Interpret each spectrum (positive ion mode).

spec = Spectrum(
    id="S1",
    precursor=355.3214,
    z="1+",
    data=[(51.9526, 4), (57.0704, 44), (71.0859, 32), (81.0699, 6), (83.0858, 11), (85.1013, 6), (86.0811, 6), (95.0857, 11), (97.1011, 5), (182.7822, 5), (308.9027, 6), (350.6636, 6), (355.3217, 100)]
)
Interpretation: Ion C22H43O3+, likely [M+H-H2O]+ of C22H44O4; structure open. (p = 0.72). tR 428 s.
Peaks: m/z 57.0704 C4H9+; m/z 71.0859 C5H11+; m/z 81.0699 C6H9+; m/z 83.0858 C6H11+; m/z 85.1013 C6H13+; m/z 95.0857 C7H11+; m/z 97.1011 C7H13+; m/z 355.3217 C22H43O3+ (precursor)

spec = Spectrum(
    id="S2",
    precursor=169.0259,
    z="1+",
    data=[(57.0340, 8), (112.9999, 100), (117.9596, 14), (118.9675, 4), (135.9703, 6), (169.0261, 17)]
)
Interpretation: Ion C4H10O5P+, likely [M+H]+ of C4H9O5P; structure open. Likely class: Organic phosphoric acids and derivatives. This scan alone may not settle the call. (p = 0.84). tR 430 s.
Chance of each structure for C4H9O5P [M+H]+: methyl oxiran-2-ylmethyl hydrogen phosphate, COP(=O)(O)OCC1CO1, p=0.12; COP1(=O)OCC(O)CO1, p=0.03; other, p=0.85
Peaks: m/z 57.0340 C3H5O+; m/z 112.9999 CH6O4P+ loss of C3H4O; m/z 169.0261 C4H10O5P+ (precursor)

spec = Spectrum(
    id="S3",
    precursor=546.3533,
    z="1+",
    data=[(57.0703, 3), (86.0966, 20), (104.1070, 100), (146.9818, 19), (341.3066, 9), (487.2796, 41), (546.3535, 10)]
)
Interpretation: Ion C26H54NNaO7P+, likely [M+Na]+ of C26H54NO7P; structure open. Likely class: Glycerophospholipids. (p = 0.98). tR 430 s.
Peaks: m/z 86.0966 C5H12N+; m/z 104.1070 C5H14NO+; m/z 146.9818 C2H5NaO4P+; m/z 341.3066 C21H41O3+; m/z 487.2796 C23H45NaO7P+ loss of C3H9N; m/z 546.3535 C26H54NNaO7P+ (precursor)

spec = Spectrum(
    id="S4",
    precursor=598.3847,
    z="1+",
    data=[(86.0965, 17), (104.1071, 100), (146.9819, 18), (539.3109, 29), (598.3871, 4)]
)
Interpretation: Likely the lipid PC O-22:2 (C30H58NO7P, [M+Na]+). (p = 0.87). tR 432 s.
Peaks: m/z 86.0965 C5H12N+; m/z 104.1071 C5H14NO+; m/z 146.9819 C2H5NaO4P+; m/z 539.3109 C27H49NaO7P+ loss of C3H9N; m/z 598.3871 C30H58NNaO7P+ (precursor)

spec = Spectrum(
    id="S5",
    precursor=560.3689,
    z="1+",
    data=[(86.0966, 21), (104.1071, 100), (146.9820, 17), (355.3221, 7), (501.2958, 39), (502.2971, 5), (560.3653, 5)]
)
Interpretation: A weak lead: LPC 19:0, C27H56NO7P, [M+Na]+. (p = 0.50). tR 432 s.
Peaks: m/z 86.0966 C5H12N+; m/z 104.1071 C5H14NO+; m/z 146.9820 C2H5NaO4P+; m/z 355.3221 C22H43O3+; m/z 501.2958 C24H47NaO7P+ loss of C3H9N; m/z 560.3653 C27H56NNaO7P+ (precursor)

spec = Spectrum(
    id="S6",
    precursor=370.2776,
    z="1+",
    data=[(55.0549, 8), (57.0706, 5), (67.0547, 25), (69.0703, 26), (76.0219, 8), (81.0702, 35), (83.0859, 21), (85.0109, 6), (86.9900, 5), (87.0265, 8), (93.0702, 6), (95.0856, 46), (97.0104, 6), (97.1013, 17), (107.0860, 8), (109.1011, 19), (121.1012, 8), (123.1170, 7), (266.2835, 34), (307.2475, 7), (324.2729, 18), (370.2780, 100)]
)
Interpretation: Tentative composition C21H40NO2S+. (p = 0.66). tR 433 s.
Chance of each structure for C21H39NO2S [M+H]+: CCCCCCCCC=CCCCCCCCC1NC(C(=O)O)CS1 (in silico), p=0.16; other, p=0.84
Peaks: m/z 55.0549 C4H7+; m/z 57.0706 C4H9+; m/z 67.0547 C5H7+; m/z 69.0703 C5H9+; m/z 76.0219 C2H6NS+; m/z 81.0702 C6H9+; m/z 83.0859 C6H11+; m/z 85.0109 C4H5S+; m/z 86.9900 C3H3OS+; m/z 87.0265 C4H7S+; m/z 93.0702 C7H9+; m/z 95.0856 C7H11+; m/z 97.0104 C5H5S+; m/z 97.1013 C7H13+; m/z 107.0860 C8H11+; m/z 109.1011 C8H13+; m/z 121.1012 C9H13+; m/z 123.1170 C9H15+; m/z 266.2835 C18H36N+; m/z 324.2729 C20H38NS+ loss of CH2O2; m/z 370.2780 C21H40NO2S+ (precursor)

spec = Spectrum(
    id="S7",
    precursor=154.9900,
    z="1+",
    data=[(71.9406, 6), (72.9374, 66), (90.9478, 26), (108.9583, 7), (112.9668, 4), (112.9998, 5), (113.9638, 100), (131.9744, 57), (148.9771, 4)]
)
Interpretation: Likely inorganic or metal-containing ion. (p = 0.80). tR 434 s.

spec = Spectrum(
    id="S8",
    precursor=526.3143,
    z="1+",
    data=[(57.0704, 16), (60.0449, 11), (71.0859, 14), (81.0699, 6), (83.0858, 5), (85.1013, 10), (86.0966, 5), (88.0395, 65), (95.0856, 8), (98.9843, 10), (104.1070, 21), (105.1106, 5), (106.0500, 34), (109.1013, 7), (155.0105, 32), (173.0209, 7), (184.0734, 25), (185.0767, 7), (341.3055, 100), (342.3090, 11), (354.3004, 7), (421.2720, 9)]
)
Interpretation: A weak lead: LPS 18:0, C24H48NO9P, [M+H]+. (p = 0.92). tR 434 s.
Peaks: m/z 57.0704 C4H9+; m/z 60.0449 C2H6NO+; m/z 71.0859 C5H11+; m/z 81.0699 C6H9+; m/z 83.0858 C6H11+; m/z 85.1013 C6H13+; m/z 86.0966 C5H12N+; m/z 88.0395 C3H6NO2+; m/z 95.0856 C7H11+; m/z 98.9843 H4O4P+; m/z 104.1070 C5H14NO+; m/z 106.0500 C3H8NO3+; m/z 109.1013 C8H13+; m/z 155.0105 C3H8O5P+; m/z 173.0209 C3H10O6P+; m/z 184.0734 C5H15NO4P+; m/z 341.3055 C21H41O3+; m/z 354.3004 C21H40NO3+; m/z 421.2720 C21H42O6P+

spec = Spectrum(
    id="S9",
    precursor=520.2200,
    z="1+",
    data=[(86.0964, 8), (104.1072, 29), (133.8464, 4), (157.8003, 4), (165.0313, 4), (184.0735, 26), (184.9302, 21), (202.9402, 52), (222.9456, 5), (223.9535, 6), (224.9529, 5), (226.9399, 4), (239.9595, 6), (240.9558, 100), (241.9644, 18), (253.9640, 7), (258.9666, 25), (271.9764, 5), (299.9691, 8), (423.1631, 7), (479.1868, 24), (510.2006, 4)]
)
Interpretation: By mass alone: 104.1072 C5H14NO+, 86.0964 C5H12N+. Often a marker: 104.1072 (choline); isomers are possible. Formula: undetermined. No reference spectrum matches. tR 435 s.

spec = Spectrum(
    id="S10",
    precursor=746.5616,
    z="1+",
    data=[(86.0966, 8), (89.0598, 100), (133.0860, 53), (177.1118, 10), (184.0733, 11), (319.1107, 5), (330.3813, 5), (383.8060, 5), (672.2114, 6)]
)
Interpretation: Ion C37H80NO13+, likely [M+NH4]+ of C37H76O13; structure open. (p = 0.86). tR 436 s.
Chance of each structure for C37H76O13 [M+NH4]+: CCCCCCCCCCCCCOCCOCCOCCOCCOCCOCCOCCOCCOCCOCCOCCOCCO, p=0.46; CC(C)CCCCCCCCCCOCCOCCOCCOCCOCCOCCOCCOCCOCCOCCOCCOCCO, p=0.04; other, p=0.50
Peaks: m/z 89.0598 C4H9O2+; m/z 133.0860 C6H13O3+; m/z 177.1118 C8H17O4+; m/z 184.0733 C9H12O4+•

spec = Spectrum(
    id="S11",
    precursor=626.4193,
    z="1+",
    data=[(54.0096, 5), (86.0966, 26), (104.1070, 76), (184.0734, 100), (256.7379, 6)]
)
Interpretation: Likely the lipid LPC 26:5 (C34H60NO7P, [M+H]+). (p = 0.72). tR 437 s.
Peaks: m/z 86.0966 C5H12N+; m/z 104.1070 C5H14NO+; m/z 184.0734 C5H15NO4P+

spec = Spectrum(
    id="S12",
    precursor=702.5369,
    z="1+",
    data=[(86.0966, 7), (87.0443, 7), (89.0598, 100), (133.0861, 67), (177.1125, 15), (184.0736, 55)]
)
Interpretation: By mass alone: 133.0861 C6H13O3+, 89.0598 C4H9O2+, 87.0443 C4H7O2+, 86.0966 C5H12N+. Often a marker: 133.0861 (polyethylene glycol unit), 89.0598 (polyethylene glycol unit); isomers are possible. Formula: undetermined. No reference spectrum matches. tR 437 s.

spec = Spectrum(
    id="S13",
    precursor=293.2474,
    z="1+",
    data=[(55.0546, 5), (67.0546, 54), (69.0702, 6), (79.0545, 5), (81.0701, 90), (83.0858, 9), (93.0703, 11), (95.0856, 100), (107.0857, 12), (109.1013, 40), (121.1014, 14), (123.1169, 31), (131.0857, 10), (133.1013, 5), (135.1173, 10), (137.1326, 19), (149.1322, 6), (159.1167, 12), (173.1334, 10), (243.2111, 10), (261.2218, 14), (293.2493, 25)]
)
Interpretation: A weak lead: FA 18:3 methyl ester, C19H32O2, [M+H]+. (p = 0.59). tR 438 s.
Peaks: m/z 55.0546 C4H7+; m/z 67.0546 C5H7+; m/z 69.0702 C5H9+; m/z 79.0545 C6H7+; m/z 81.0701 C6H9+; m/z 83.0858 C6H11+; m/z 93.0703 C7H9+; m/z 95.0856 C7H11+; m/z 107.0857 C8H11+; m/z 109.1013 C8H13+; m/z 121.1014 C9H13+; m/z 123.1169 C9H15+; m/z 131.0857 C10H11+; m/z 133.1013 C10H13+; m/z 135.1173 C10H15+; m/z 137.1326 C10H17+; m/z 149.1322 C11H17+; m/z 159.1167 C12H15+; m/z 243.2111 C18H27+ loss of CH6O2; m/z 261.2218 C18H29O+ loss of CH4O; m/z 293.2493 C19H33O2+ (precursor)

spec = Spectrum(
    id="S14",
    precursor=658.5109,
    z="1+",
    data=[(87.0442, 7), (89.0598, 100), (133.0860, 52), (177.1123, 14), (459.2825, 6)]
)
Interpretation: Ion C33H72NO11+, likely [M+NH4]+ of C33H68O11; structure open. (p = 0.78). tR 438 s.
Chance of each structure for C33H68O11 [M+NH4]+: C13-Alcohol-10-ethoxylate, CCCCCCCCCCCCCOCCOCCOCCOCCOCCOCCOCCOCCOCCOCCO, p=0.23; CCCCCCCCCCCC(C)OCCOCCOCCOCCOCCOCCOCCOCCOCCOCCO, p=0.20; CC(C)CCCCCCCCCCOCCOCCOCCOCCOCCOCCOCCOCCOCCOCCO, p=0.05; other, p=0.52
Peaks: m/z 87.0442 C4H7O2+; m/z 89.0598 C4H9O2+; m/z 133.0860 C6H13O3+; m/z 177.1123 C8H17O4+; m/z 459.2825 C20H43O11+

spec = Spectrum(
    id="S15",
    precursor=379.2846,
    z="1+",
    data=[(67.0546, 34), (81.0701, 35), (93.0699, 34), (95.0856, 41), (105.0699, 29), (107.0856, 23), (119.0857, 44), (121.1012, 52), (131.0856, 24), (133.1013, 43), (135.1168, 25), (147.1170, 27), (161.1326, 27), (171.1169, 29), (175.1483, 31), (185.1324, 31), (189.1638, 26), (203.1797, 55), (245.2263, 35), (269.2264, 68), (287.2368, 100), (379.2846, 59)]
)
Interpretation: Ion C23H39O4+, likely [M+H]+ of C23H38O4; structure open. (p = 0.99). tR 439 s.
Peaks: m/z 67.0546 C5H7+; m/z 81.0701 C6H9+; m/z 93.0699 C7H9+; m/z 95.0856 C7H11+; m/z 105.0699 C8H9+; m/z 107.0856 C8H11+; m/z 119.0857 C9H11+; m/z 121.1012 C9H13+; m/z 131.0856 C10H11+; m/z 133.1013 C10H13+; m/z 135.1168 C10H15+; m/z 147.1170 C11H15+; m/z 161.1326 C12H17+; m/z 171.1169 C13H15+; m/z 175.1483 C13H19+; m/z 185.1324 C14H17+; m/z 189.1638 C14H21+; m/z 203.1797 C15H23+; m/z 245.2263 C18H29+; m/z 269.2264 C20H29+; m/z 287.2368 C20H31O+ loss of C3H8O3; m/z 379.2846 C23H39O4+ (precursor)

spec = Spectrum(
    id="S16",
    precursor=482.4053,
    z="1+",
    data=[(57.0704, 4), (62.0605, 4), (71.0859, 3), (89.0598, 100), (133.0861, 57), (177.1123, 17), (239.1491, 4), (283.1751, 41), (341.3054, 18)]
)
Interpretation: Ion C25H56NO7+, likely [M+NH4]+ of C25H52O7; structure open. Likely class: Organooxygen compounds. (p = 0.88). tR 444 s.
Chance of each structure for C25H52O7 [M+NH4]+: CCCCCCCCCCCCCOCCOCCOCCOCCOCCOCCO, p=0.27; CCCCCCCCCCCC(C)OCCOCCOCCOCCOCCOCCO (in silico), p=0.08; other, p=0.65
Peaks: m/z 57.0704 C4H9+; m/z 283.1751 C12H27O7+

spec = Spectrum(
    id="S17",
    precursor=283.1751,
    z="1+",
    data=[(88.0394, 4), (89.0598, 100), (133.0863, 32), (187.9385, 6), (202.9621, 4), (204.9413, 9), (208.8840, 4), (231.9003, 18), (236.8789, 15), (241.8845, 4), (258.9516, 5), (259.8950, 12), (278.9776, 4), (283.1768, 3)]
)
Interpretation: Tentatively Hexaethylene glycol, OCCOCCOCCOCCOCCOCCO (C12H26O7, [M+H]+). Likely class: Organooxygen compounds. This scan alone may not settle the call. (p = 0.60). tR 444 s.
Chance of each structure for C12H26O7 [M+H]+: Hexaethylene glycol, OCCOCCOCCOCCOCCOCCO, p=0.60; other, p=0.40
Peaks: m/z 89.0598 C4H9O2+; m/z 133.0863 C6H13O3+; m/z 283.1768 C12H27O7+ (precursor)

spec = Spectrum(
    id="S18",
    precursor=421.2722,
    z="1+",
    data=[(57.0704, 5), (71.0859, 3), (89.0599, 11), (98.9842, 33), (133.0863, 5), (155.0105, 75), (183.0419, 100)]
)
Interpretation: Tentative composition C21H42O6P+. (p = 0.58). tR 445 s.
Peaks: m/z 57.0704 C4H9+; m/z 98.9842 H4O4P+; m/z 155.0105 C3H8O5P+; m/z 183.0419 C5H12O5P+

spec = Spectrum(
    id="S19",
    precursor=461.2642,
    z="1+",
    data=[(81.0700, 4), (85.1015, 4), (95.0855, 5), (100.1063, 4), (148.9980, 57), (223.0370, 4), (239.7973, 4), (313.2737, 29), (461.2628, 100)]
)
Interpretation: [M+Na]+ of C21H43O7P; a weak lead is CCCCCCCCCCCCCCCC(=O)OCC(O)COP(=O)(O)OCC or something close to it. (p = 0.53). tR 445 s.
Chance of each structure for C21H43O7P [M+Na]+: CCCCCCCCCCCCCCCC(=O)OCC(O)COP(=O)(O)OCC, p=0.53; CCCCCCCCCCCCCCCC(=O)OCC(O)COP(=O)(OC)OC, p=0.24; other, p=0.23
Peaks: m/z 81.0700 C6H9+; m/z 85.1015 C6H13+; m/z 95.0855 C7H11+; m/z 148.9980 C2H7NaO4P+; m/z 313.2737 C19H37O3+; m/z 461.2628 C21H43NaO7P+ (precursor)

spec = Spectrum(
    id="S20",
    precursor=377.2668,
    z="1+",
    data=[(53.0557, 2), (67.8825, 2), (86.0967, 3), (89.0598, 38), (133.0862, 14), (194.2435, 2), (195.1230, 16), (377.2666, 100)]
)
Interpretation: A weak lead: MG 18:2, C21H38O4, [M+Na]+. Another ion of the same compound would help confirm this. (p = 0.52). tR 446 s.

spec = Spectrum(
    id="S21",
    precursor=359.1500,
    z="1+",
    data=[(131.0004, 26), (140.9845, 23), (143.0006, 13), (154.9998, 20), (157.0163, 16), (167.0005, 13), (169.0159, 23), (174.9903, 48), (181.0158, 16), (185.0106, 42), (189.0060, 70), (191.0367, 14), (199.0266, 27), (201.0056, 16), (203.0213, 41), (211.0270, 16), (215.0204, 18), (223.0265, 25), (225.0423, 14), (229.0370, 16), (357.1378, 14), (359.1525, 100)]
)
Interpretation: Likely metal adduct ion. (p = 0.81). tR 447 s.

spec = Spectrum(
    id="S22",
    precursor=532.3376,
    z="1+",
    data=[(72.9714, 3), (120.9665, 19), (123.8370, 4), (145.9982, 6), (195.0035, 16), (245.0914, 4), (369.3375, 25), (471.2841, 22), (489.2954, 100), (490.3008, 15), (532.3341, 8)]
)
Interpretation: A weak lead: LPE 20:0, C25H52NO7P, [M+Na]+. (p = 0.67). tR 449 s.
Peaks: m/z 145.9982 C2H6NNaO3P+; m/z 195.0035 C3H9NaO6P+; m/z 369.3375 C23H45O3+; m/z 471.2841 C23H45NaO6P+ loss of C2H7NO; m/z 489.2954 C23H47NaO7P+ loss of C2H5N; m/z 532.3341 C25H52NNaO7P+ (precursor)

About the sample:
Organism: Mus musculus
MS platform: Q Exactive
Study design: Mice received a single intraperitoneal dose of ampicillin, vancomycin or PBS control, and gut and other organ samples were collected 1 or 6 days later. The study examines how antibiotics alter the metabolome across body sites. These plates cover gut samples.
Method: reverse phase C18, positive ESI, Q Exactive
Extract: methanol-water (1:1)
Material: ileum
Title: ABX 3D Mouse Plates 1-16
Keywords: 3DMouse
